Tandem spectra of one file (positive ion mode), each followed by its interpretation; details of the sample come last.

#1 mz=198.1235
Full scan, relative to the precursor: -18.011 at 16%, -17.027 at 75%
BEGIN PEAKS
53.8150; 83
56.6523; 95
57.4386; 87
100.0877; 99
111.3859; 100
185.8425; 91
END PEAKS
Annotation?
Best ion formula, uncertain: C9H16N3O2+. Another ion of the same compound would help confirm this. Much of the strong signal is not assigned to this ion. tR 1179 s. Collision energy 50.

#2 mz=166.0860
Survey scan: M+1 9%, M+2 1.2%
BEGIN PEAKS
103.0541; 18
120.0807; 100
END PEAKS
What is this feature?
Losses from the precursor: CH2O2 to 120.0807. Fragment formulas: 120.0807 C8H10N+, 103.0541 C8H7+. [M+H]+ of C9H11NO2: Phenylalanine, NC(Cc1ccccc1)C(=O)O. Class: Carboxylic acids and derivatives. tR 1179 s. Collision energy 50.
Ranked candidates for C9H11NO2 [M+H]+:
- 0.95 Phenylalanine, NC(Cc1ccccc1)C(=O)O
- 0.05 none of these

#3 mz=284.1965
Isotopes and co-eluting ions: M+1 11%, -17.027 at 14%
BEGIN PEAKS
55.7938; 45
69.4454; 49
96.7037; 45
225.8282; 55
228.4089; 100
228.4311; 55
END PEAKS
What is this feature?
Best ion formula, uncertain: C14H26N3O3+. Another ion of the same compound would help confirm this. Much of the strong signal is not assigned to this ion. tR 1189 s. Collision energy 50.

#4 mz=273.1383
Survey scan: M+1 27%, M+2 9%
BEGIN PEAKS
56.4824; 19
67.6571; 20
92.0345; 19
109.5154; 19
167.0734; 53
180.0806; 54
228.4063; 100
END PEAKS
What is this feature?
Best ion formula, uncertain: C19H17N2+. Much of the strong signal is not assigned to this ion. tR 1192 s. Collision energy 50.

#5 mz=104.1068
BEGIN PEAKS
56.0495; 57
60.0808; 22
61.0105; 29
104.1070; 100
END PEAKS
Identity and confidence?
Peaks explained: 60.0808 C3H10N+, 56.0495 C3H6N+. [M]+ of C5H14NO; a weak lead is Choline, C[N+](C)(C)CCO or something close to it. Class: Organonitrogen compounds. The spectrum may be mixed. tR 1194 s. Collision energy 50.
Ranked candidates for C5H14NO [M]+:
- 0.38 Choline, C[N+](C)(C)CCO
- 0.04 1-hydroxyethyl(trimethyl)azanium, CC(O)[N+](C)(C)C
- 0.58 none of these

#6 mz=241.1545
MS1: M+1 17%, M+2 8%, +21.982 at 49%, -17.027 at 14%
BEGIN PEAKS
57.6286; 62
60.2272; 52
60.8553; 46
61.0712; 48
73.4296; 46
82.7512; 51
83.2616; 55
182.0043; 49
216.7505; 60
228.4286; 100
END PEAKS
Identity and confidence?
Composition C12H21N2O3+; not identified further. This scan alone may not settle the call. Much of the strong signal is not assigned to this ion. tR 1182 s. Collision energy 50.

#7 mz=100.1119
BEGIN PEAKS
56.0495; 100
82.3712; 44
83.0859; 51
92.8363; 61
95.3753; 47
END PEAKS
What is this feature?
Losses from the precursor: NH3 to 83.0859. Composition C6H14N+; not identified further. This scan alone may not settle the call. The spectrum may be mixed. tR 1187 s. Collision energy 50.

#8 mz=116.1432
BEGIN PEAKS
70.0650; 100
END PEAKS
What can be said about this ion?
Best ion formula, uncertain: C7H18N+. Much of the strong signal is not assigned to this ion. The spectrum may be mixed. tR 1196 s. Collision energy 50.

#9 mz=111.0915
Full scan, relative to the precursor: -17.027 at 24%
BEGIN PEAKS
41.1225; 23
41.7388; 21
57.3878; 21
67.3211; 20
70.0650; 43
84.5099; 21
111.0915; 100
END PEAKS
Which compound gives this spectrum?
Composition C6H11N2+; not identified further. This scan alone may not settle the call. tR 1179 s. Collision energy 50.

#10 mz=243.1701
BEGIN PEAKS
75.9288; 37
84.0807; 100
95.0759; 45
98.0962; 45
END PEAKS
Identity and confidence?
Fragment formulas: 98.0962 C6H12N+, 84.0807 C5H10N+. Best ion formula, uncertain: C12H23N2O3+. Class: Carboxylic acids and derivatives. The spectrum may be mixed. tR 1187 s. Collision energy 50.

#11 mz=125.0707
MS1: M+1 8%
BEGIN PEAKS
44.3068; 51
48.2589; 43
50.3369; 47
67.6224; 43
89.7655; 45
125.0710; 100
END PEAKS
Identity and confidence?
Best ion formula, uncertain: C6H9N2O+. Another ion of the same compound would help confirm this. Much of the strong signal is not assigned to this ion. tR 1187 s. Collision energy 50.

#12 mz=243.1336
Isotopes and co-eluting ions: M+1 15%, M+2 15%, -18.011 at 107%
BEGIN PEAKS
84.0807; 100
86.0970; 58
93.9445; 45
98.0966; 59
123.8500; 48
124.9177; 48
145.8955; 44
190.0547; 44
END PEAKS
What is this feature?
Assigned ions: 98.0966 C6H12N+, 86.0970 C5H12N+, 84.0807 C5H10N+. Best ion formula, uncertain: C11H19N2O4+. Much of the strong signal is not assigned to this ion. tR 1193 s. Collision energy 50.

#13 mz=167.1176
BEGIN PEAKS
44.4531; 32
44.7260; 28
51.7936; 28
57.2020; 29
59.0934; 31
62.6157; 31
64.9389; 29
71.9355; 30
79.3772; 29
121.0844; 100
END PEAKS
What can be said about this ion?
Composition C9H15N2O+; not identified further. Possibly formed in the source. Much of the strong signal is not assigned to this ion. The spectrum may be mixed. tR 1175 s. Collision energy 50.

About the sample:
Acquired on: Thermo Orbitrap Exploris 240
Run type: blank
Sample: material: Bacterial cells
Data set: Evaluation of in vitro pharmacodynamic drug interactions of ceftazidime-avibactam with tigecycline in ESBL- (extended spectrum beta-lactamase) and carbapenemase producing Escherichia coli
